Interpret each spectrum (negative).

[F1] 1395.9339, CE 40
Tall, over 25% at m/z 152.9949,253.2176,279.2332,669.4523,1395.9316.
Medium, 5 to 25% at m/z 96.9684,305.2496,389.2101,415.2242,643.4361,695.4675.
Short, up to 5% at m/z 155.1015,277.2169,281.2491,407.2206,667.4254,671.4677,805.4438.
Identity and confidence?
Tentative composition C77H137O17P2-. Retention time: 8.5 min.
Peaks: 152.9949 C3H6O5P-; 253.2176 C16H29O2-; 279.2332 C18H31O2-; 281.2491 C18H33O2-; 389.2101 C19H34O6P-; 407.2206 C19H36O7P-; 415.2242 C21H36O6P-; 1395.9316 C77H137O17P2- precursor

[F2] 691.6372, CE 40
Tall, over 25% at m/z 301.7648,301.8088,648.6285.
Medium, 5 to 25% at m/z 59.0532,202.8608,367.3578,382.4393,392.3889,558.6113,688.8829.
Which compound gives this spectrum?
Reads as inorganic or metal-containing ion. Retention time: 8.7 min.

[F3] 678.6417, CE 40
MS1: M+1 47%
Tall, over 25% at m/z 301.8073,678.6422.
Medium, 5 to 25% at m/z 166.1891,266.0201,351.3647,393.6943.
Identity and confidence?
Tentative composition C43H84NO4-. Retention time: 8.7 min.

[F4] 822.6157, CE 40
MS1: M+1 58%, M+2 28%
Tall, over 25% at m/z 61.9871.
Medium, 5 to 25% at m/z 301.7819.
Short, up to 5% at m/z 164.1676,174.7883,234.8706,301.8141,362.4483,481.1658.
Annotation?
Tentative composition C45H90ClNO7P-. Another ion of the same compound would help confirm this. Retention time: 8.6 min.

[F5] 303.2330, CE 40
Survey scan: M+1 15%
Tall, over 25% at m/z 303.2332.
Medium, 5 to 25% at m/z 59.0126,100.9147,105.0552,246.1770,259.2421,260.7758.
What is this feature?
Tentative composition C20H31O2-. Retention time: 8.8 min.

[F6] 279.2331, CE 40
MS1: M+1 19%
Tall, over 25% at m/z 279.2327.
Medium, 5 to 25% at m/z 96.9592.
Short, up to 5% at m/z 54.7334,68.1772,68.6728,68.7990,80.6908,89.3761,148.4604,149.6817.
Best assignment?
Tentative composition C18H31O2-. A better scan would help confirm this. Retention time: 8.6 min.

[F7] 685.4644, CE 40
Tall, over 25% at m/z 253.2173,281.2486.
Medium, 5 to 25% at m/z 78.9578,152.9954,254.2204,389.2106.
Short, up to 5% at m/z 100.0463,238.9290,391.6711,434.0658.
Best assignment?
Reads as multiply charged ion. Another ion of the same compound would help confirm this. The spectrum may be mixed. Retention time: 8.7 min.

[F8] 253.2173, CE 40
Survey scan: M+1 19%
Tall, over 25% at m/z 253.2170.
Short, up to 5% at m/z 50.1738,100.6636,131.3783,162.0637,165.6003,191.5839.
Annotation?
The ion is C16H29O2-. A better scan would help confirm this. Retention time: 8.5 min.

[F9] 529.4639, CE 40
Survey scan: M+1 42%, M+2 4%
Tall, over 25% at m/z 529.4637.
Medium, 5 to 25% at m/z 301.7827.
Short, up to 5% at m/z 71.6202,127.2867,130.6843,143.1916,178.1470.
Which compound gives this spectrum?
Tentative composition C35H61O3-. A better scan would help confirm this. Retention time: 8.7 min.

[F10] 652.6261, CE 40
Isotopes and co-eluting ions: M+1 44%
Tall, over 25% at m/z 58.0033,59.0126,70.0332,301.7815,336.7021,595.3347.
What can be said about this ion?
Tentative composition C41H82NO4-. Much of the strong signal is not assigned to this ion. Retention time: 8.6 min.

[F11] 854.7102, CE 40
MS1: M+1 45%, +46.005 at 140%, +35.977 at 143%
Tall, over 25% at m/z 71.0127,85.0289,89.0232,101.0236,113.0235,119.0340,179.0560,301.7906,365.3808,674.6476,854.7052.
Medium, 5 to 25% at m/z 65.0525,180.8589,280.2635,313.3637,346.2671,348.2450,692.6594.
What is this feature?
Tentative composition C50H96NO9-. A better scan would help confirm this. Retention time: 8.5 min.

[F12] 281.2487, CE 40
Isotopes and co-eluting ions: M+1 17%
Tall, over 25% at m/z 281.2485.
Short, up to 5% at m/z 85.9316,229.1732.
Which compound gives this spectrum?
Tentative composition C18H33O2-. A better scan would help confirm this. Retention time: 8.5 min.

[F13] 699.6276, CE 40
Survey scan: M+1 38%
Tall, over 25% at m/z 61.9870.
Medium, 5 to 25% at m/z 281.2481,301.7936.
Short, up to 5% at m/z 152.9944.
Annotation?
Reads as inorganic or metal-containing ion. Retention time: 8.5 min.

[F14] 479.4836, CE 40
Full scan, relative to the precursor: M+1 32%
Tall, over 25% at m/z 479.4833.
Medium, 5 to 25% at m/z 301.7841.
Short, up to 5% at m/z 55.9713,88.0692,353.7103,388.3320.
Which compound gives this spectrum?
Tentative composition C32H63O2-. Retention time: 8.7 min.

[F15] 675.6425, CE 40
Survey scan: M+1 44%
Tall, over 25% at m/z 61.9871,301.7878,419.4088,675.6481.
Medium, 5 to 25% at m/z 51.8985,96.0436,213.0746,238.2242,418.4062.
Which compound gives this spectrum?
Reads as inorganic or metal-containing ion. A better scan would help confirm this. Retention time: 8.7 min.

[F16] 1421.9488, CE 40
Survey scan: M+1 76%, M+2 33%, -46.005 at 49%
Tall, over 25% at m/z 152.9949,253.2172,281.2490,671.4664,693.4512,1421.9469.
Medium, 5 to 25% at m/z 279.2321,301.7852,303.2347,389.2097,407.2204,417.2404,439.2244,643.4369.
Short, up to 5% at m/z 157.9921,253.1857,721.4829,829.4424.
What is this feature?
Tentative composition C79H139O17P2-. Likely class: Glycerophospholipids. A better scan would help confirm this. Retention time: 8.7 min.
Peaks: 152.9949 C3H6O5P-; 253.2172 C16H29O2-; 279.2321 C18H31O2-; 281.2490 C18H33O2-; 389.2097 C19H34O6P-; 407.2204 C19H36O7P-; 417.2404 C21H38O6P-; 439.2244 C23H36O6P-; 1421.9469 C79H139O17P2- precursor

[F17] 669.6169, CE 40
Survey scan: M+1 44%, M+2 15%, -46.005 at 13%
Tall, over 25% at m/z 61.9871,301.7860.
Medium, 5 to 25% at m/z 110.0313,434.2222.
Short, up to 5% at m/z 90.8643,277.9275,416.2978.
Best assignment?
Reads as inorganic or metal-containing ion. Retention time: 8.6 min.

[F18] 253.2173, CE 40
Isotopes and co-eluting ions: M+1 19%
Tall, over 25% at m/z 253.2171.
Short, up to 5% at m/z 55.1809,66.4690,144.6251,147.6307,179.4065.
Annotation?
Tentative composition C16H29O2-. A better scan would help confirm this. Retention time: 8.7 min.

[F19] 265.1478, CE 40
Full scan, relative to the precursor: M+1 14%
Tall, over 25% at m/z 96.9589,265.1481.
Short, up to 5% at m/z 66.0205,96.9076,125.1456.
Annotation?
Tentative composition C12H25O4S-. A better scan would help confirm this. Retention time: 8.8 min.

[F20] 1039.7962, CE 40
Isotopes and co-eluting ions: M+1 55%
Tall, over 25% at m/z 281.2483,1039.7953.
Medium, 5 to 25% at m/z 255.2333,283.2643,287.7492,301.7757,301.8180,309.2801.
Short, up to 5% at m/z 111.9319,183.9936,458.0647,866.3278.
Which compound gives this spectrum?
Tentatively CCCCCCCCC=CCCCCCCCCCC(=O)OC(COC(=O)CCCCCCCC=CCCCCCCCC)COP(=O)(O)OCC(CO)OC(=O)CCCCCCCCCCCCCCC or a related isomer (C60H113O11P, [M-H]-). Likely class: Glycerophospholipids. Retention time: 8.6 min.
Peaks: 255.2333 C16H31O2-; 281.2483 C18H33O2-; 283.2643 C18H35O2-; 309.2801 C20H37O2-; 1039.7953 C60H112O11P- precursor
Candidates for C60H113O11P [M-H]-, with the chance of each: CCCCCCCCC=CCCCCCCCC(=O)OC(CO)COP(=O)(O)OCC(COC(=O)CCCCCCCCCCCCCCCCC)OC(=O)CCCCCCCC=CCCCCCCCC: 0.30; CCCCCCCCC=CCCCCCCCCCC(=O)OCC(COP(=O)(O)OCC(CO)OC(=O)CCCCCCCCCCCCCCC)OC(=O)CCCCCCCC=CCCCCCCCC: 0.08; CCCCCCCCC=CCCCCCCCCCC(=O)OC(COC(=O)CCCCCCCC=CCCCCCCCC)COP(=O)(O)OCC(CO)OC(=O)CCCCCCCCCCCCCCC: 0.08; not listed: 0.54

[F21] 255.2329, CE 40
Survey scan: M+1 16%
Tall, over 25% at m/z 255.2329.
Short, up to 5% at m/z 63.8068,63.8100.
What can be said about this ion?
Tentative composition C16H31O2-. A better scan would help confirm this. Retention time: 8.5 min.

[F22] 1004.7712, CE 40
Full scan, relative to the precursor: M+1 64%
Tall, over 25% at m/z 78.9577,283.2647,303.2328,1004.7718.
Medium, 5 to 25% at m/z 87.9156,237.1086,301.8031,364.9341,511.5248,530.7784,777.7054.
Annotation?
Tentative composition C59H107NO9P-. Retention time: 8.5 min.
Peaks: 283.2647 C18H35O2-; 303.2328 C20H31O2-; 511.5248 C37H67-; 1004.7718 C59H107NO9P- precursor
Candidates for C59H108NO9P [M-H]-, with the chance of each: CCC=CCC=CCC=CCC=CCCCCCCC(=O)OCC(COP(=O)(O)OCCNC(=O)CCCCCCCCCCCCCCC)OC(=O)CCCCCCCCCCCCCCCCC: 0.11; CCC=CCC=CCC=CCC=CCCCCCCC(=O)OC(COC(=O)CCCCCCCCCCCCCCCCC)COP(=O)(O)OCCNC(=O)CCCCCCCCCCCCCCC: 0.05; CCC=CCC=CCC=CCC=CCCCCCCC(=O)OCC(COP(=O)(O)OCCNC(=O)CCCCC)OC(=O)CCCCCCCCCCCCCCCCCCCCCCCCCCC: 0.04; CCC=CCC=CCC=CCC=CCCCCCCC(=O)OCC(COP(=O)(O)OCCNC(=O)CCCCCCC)OC(=O)CCCCCCCCCCCCCCCCCCCCCCCCC: 0.03; CCC=CCC=CCC=CCC=CCCCCCCC(=O)OCC(COP(=O)(O)OCCNC(=O)CCCCCCCCC)OC(=O)CCCCCCCCCCCCCCCCCCCCCCC: 0.03; not listed: 0.74

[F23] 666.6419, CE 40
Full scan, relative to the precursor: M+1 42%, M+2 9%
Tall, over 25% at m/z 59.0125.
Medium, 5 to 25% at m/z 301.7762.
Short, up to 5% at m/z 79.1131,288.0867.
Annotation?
Tentative composition C42H84NO4-. Retention time: 8.6 min.

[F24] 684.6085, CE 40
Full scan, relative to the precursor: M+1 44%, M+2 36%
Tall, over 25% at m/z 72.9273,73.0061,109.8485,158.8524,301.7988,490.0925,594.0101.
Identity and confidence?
The ion is C42H83ClNO3-. Another ion of the same compound would help confirm this. Much of the strong signal is not assigned to this ion. Retention time: 8.7 min.

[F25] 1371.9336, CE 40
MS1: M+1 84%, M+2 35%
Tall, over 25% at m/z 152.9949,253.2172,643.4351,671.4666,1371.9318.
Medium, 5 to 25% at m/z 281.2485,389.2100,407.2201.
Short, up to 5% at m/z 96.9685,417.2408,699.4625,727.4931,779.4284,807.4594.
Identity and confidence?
Tentative composition C75H137O17P2-. Retention time: 8.7 min.
Peaks: 152.9949 C3H6O5P-; 253.2172 C16H29O2-; 281.2485 C18H33O2-; 389.2100 C19H34O6P-; 407.2201 C19H36O7P-; 1371.9318 C75H137O17P2- precursor

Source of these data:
Organism: Homo sapiens
Acquired on: Thermo Q Exactive HF hybrid Orbitrap
This injection: material: A549 cells; treatment: mock infection (DMEM only); time: 4 days; strain: A549
Data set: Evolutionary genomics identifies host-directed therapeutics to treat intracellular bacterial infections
